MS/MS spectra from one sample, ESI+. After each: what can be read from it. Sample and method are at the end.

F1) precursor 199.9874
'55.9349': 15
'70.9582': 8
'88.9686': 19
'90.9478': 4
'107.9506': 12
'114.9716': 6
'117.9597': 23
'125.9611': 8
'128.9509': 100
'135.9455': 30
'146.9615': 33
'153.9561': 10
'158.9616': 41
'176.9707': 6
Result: Reads as inorganic or metal-containing ion. (p = 0.80). tR 9.0 min.

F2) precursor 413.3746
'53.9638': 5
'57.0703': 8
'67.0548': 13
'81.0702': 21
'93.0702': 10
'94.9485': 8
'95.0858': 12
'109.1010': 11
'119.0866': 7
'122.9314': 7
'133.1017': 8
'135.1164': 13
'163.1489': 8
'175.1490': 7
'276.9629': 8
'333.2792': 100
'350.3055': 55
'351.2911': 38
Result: Best ion formula, uncertain: C24H49N2O3+. This ion alone may not settle the call. Some main peaks are unassigned, so the spectrum may be mixed. tR 9.1 min.

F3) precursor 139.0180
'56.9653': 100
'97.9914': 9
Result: Likely calcium adduct ion: CaC4H7N2O+. A better scan would help confirm this. (p = 0.90). tR 9.1 min.

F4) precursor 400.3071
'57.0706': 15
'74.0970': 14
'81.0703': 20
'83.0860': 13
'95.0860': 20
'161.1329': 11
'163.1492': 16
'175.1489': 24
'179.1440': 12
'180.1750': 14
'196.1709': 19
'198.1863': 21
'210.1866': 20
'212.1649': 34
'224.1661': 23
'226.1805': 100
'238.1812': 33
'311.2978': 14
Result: Best ion formula, uncertain: C22H42NO5+. A better scan would help confirm this. (p = 0.73). tR 9.1 min.

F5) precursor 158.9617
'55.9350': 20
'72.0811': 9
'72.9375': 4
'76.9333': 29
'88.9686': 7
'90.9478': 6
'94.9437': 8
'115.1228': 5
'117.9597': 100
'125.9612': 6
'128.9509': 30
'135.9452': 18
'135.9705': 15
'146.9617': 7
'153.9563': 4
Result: Reads as inorganic or metal-containing ion. (p = 0.80). tR 9.1 min.

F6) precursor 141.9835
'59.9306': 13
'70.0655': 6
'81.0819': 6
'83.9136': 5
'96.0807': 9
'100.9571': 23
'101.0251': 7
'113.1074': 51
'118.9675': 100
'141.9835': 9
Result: Unknown. tR 9.1 min.

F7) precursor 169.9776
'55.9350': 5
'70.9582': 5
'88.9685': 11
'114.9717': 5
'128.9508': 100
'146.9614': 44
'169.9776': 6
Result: Reads as inorganic or metal-containing ion. (p = 0.80). tR 9.1 min.

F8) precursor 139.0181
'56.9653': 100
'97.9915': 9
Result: Likely calcium adduct ion: CaC4H7N2O+. A better scan would help confirm this. (p = 0.90). tR 9.1 min.

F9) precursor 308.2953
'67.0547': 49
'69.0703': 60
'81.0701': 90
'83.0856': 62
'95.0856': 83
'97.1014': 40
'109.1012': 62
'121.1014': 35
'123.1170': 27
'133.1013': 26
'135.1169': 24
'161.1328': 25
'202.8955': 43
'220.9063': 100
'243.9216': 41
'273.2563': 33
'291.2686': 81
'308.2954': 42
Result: Neutral losses: NH3 to 291.2686. Fragments: 95.0856 C7H11+, 81.0701 C6H9+. Ion formula C20H38NO+; adduct and structure open. (p = 1.00). tR 9.2 min.

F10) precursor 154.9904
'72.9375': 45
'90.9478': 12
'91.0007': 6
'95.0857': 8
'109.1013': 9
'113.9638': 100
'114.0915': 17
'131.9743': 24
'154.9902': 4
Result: Likely iron adduct ion: FeC4H7N2O+. (p = 0.96). tR 9.2 min.

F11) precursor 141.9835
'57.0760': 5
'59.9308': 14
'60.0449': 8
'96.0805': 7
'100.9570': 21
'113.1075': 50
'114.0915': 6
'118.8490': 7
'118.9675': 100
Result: No confident match or formula. tR 9.2 min.

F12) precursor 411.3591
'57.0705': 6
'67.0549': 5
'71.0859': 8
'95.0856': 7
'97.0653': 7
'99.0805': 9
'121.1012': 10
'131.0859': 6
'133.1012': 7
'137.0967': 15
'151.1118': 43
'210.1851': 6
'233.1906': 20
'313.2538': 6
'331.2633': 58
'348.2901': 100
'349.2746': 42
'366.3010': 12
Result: Neutral losses: C2H7N to 366.3010. Best ion formula, uncertain: C24H47N2O3+. This ion alone may not settle the call. (p = 0.88). tR 9.2 min.

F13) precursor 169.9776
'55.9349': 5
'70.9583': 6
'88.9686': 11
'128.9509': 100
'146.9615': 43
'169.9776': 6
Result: Reads as inorganic or metal-containing ion. (p = 0.80). tR 9.2 min.

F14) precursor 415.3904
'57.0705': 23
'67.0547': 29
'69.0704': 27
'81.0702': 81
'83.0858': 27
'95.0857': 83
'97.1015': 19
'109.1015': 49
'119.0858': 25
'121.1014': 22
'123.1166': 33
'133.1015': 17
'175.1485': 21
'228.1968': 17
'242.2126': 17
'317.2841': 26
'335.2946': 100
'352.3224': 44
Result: By mass alone: 109.1015 C8H13+, 95.0857 C7H11+, 81.0702 C6H9+. Formula candidates: C24H51N2O3+, score 0.25. tR 9.2 min.

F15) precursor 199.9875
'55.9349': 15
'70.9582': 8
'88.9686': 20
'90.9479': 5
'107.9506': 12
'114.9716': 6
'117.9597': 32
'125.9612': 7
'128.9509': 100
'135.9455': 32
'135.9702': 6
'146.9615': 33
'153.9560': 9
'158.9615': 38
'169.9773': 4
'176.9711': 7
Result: Reads as inorganic or metal-containing ion. (p = 0.80). tR 9.2 min.

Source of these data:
Species: Mus musculus
Acquired on: Q Exactive
Study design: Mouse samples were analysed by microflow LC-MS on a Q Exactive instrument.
Preparation in this study: Microflow LC on a Q Exactive.
Method: microflow LC, Q Exactive
Data set: 07192021 samples QE data
MassIVE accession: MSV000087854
